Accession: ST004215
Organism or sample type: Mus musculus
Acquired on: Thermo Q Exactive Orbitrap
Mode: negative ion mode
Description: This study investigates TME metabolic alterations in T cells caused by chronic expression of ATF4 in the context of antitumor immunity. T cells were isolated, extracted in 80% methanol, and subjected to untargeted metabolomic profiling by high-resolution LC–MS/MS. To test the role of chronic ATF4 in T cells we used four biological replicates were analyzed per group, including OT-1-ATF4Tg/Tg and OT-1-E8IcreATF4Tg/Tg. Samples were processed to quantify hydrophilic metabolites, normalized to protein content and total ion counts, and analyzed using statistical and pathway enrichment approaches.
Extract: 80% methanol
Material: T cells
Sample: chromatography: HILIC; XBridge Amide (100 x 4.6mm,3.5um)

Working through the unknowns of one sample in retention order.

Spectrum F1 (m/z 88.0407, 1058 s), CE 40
(58.9101, 1) / (59.0136, 7) (C2H3O2- (CH3N lost)) / (71.0139, 19) (C3H3O2- (NH3 lost)) / (72.9929, 2) / (77.9408, 2) / (88.0406, 100) (precursor)
Identity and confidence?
C3H6NO2-; most likely C3H7NO2 as [M-H]-. No structure assigned.
Chance of each structure for C3H7NO2 [M-H]-: 27% Alanine, CC(N)C(=O)O | 7% beta-Alanine, NCCC(=O)O | 66% other

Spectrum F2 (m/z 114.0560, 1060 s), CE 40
(50.9001, 2) / (71.0504, 4) (C4H7O- (HNCO lost)) / (73.0409, 2) / (86.0251, 3) (C3H4NO2- (C2H4 lost)) / (114.0561, 100) (precursor)
What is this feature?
C5H8NO2-; most likely C5H9NO2 as [M-H]-. No structure assigned.

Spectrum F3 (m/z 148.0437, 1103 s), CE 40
(56.0097, 5) / (59.0136, 6) (C2H3O2- (C3H7NS lost)) / (61.9581, 6) / (70.0298, 78) (C3H4NO- (C2H6OS lost)) / (72.0455, 25) (C3H6NO- (C2H4OS lost)) / (78.0876, 6) / (86.0251, 15) (C3H4NO2- (C2H6S lost)) / (88.0407, 22) (C3H6NO2- (C2H4S lost)) / (89.0250, 10) / (100.0405, 19) (C4H6NO2- (CH4S lost)) / (120.0666, 100) / (130.0507, 14) / (148.0433, 15) (precursor)
Identity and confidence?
Composition C5H10NO2S-; not identified further.

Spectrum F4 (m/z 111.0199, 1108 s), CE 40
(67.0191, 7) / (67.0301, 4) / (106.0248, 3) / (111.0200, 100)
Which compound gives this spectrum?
Composition C4H3N2O2-; not identified further.

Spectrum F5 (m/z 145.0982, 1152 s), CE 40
(71.0359, 2) / (101.0606, 5) (C5H9O2- (CH4N2 lost)) / (142.1560, 3) / (145.0983, 100) (precursor)
What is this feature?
C6H13N2O2-; most likely C6H14N2O2 as [M-H]-. No structure assigned.

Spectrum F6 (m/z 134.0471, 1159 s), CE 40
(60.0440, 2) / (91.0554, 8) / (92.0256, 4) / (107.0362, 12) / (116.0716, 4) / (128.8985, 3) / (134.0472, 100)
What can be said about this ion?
Composition C5H4N5-; not identified further.

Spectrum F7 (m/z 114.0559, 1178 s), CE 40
(54.0157, 2) / (59.0134, 3) (C2H3O2- (C3H5N lost)) / (66.0347, 3) (C4H4N- (CH4O2 lost)) / (71.0139, 3) (C3H3O2- (C2H5N lost)) / (71.0503, 7) (C4H7O- (HNCO lost)) / (86.0254, 5) (C3H4NO2- (C2H4 lost)) / (114.0560, 100) (precursor)
Identity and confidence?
C5H8NO2-; most likely C5H9NO2 as [M-H]-. No structure assigned.

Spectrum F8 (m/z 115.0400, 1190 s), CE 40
(59.0136, 20) (C2H3O2- (C3H4O lost)) / (71.0503, 66) (C4H7O- (CO2 lost)) / (73.0410, 14) / (74.0248, 34) / (110.9613, 11) / (115.0402, 100) (precursor)
Which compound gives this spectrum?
C5H7O3-; most likely C5H8O3 as [M-H]-. No structure assigned.
Chance of each structure for C5H8O3 [M-H]-: 34% 3-Oxopentanoic acid, CCC(=O)CC(=O)O | 7% 4-hydroxypent-2-enoic acid, CC(O)C=CC(=O)O | 7% 3-hydroxypent-2-enoic acid, CCC(O)=CC(=O)O | 52% other

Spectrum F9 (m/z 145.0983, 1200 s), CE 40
(65.9102, 2) / (83.0505, 6) (C5H7O- (CH6N2O lost)) / (101.0605, 5) (C5H9O2- (CH4N2 lost)) / (145.0983, 100) (precursor)
Identity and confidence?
C6H13N2O2-; most likely C6H14N2O2 as [M-H]-. No structure assigned.
Chance of each structure for C6H14N2O2 [M-H]-: 13% 2-(hydrazinylmethyl)pentanoic acid, CCCC(CNN)C(=O)O | 4% 2-(hydrazinylmethyl)-3-methylbutanoic acid, CC(C)C(CNN)C(=O)O | 83% other

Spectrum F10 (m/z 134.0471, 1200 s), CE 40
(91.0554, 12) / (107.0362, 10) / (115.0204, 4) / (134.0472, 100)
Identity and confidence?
Composition C5H4N5-; not identified further.

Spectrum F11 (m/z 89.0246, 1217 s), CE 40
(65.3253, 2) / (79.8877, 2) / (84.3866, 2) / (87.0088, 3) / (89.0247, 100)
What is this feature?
Composition C3H5O3-; not identified further. May be an in-source fragment.

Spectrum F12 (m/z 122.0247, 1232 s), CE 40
(78.0351, 100) (C5H4N- (CO2 lost)) / (122.0248, 39) (precursor)
Best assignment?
C6H4NO2-; most likely C6H5NO2 as [M-H]-. No structure assigned. This scan alone may not settle the call.
Chance of each structure for C6H5NO2 [M-H]-: 32% nicotinic acid, O=C(O)c1cccnc1 | 4% Isonicotinic acid, O=C(O)c1ccncc1 | 64% other

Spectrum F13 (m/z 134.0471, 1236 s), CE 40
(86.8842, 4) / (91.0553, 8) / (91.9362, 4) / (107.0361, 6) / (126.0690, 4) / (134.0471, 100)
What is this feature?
Tentative composition C5H4N5-.

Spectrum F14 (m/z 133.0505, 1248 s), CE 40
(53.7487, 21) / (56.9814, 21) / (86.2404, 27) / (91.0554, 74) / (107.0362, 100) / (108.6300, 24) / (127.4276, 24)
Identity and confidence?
Tentative composition C5H9O4-. Much of the strong signal is not assigned to this ion. The spectrum may be mixed.

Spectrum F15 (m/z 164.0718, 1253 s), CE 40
(72.0092, 32) (C2H2NO2- (C7H8 lost)) / (103.0553, 24) (C8H7- (CH3NO2 lost)) / (119.0504, 4) (C8H7O- (CH3NO lost)) / (147.0452, 100) (C9H7O2- (NH3 lost)) / (164.0718, 31) (precursor)
Annotation?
[M-H]- of C9H11NO2, probably Phenylalanine, NC(Cc1ccccc1)C(=O)O. Class: Carboxylic acids and derivatives.
Chance of each structure for C9H11NO2 [M-H]-: 74% Phenylalanine, NC(Cc1ccccc1)C(=O)O | 26% other

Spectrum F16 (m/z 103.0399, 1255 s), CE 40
(59.0136, 100) (C2H3O2- (C2H4O lost)) / (72.9933, 31) (C2HO3- (C2H6 lost)) / (98.0343, 24)
What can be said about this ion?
Composition C4H7O3-; not identified further.

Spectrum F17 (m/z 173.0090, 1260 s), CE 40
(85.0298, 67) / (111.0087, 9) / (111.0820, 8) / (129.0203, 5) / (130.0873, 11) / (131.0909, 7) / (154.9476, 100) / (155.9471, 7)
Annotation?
Tentatively Aconitic acid, O=C(O)C=C(CC(=O)O)C(=O)O (C6H6O6, [M-H]-). Much of the strong signal is not assigned to this ion. The spectrum may be mixed.

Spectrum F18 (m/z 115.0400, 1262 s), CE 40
(59.0137, 31) (C2H3O2- (C3H4O lost)) / (70.0905, 11) / (71.0502, 74) (C4H7O- (CO2 lost)) / (73.0408, 13) / (74.0249, 23) / (98.8669, 10) / (115.0399, 100) (precursor)
Best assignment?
Tentatively 5-oxopentanoate, O=CCCCC(=O)O (C5H8O3, [M-H]-). This scan alone may not settle the call.
Chance of each structure for C5H8O3 [M-H]-: 68% 5-oxopentanoate, O=CCCCC(=O)O | 3% Levulinic acid, CC(=O)CCC(=O)O | 29% other

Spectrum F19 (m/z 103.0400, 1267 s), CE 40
(59.0137, 100) (C2H3O2- (C2H4O lost)) / (72.9930, 37) (C2HO3- (C2H6 lost)) / (75.2670, 19)
What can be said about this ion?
Composition C4H7O3-; not identified further. This scan alone may not settle the call.

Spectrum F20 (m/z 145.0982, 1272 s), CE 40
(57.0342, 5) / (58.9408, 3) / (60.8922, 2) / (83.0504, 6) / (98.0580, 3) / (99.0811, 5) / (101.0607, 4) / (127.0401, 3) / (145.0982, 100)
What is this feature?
Composition C6H13N2O2-; not identified further. This scan alone may not settle the call.

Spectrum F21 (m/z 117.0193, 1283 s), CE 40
(59.0137, 60) (C2H3O2- (C2H2O2 lost)) / (71.0503, 100) / (72.0091, 11) / (73.0295, 58) (C3H5O2- (CO2 lost)) / (74.0248, 13) / (75.0089, 28) (C2H3O3- (C2H2O lost)) / (89.0250, 4) (C3H5O3- (CO lost)) / (99.0088, 5) (C4H3O3- (H2O lost)) / (117.0194, 18) (precursor)
Annotation?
Composition C4H5O4-; not identified further. The spectrum may be mixed.

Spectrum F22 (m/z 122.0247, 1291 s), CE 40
(60.0169, 5) / (78.0351, 100) (C5H4N- (CO2 lost)) / (94.0297, 9) (C5H4NO- (CO lost)) / (122.0247, 46) (precursor)
Which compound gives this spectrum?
Tentatively nicotinic acid, O=C(O)c1cccnc1 (C6H5NO2, [M-H]-).
Chance of each structure for C6H5NO2 [M-H]-: 53% nicotinic acid, O=C(O)c1cccnc1 | 6% Isonicotinic acid, O=C(O)c1ccncc1 | 6% 2-hydroxyazepin-4-one, O=c1cccnc(O)c1 | 35% other
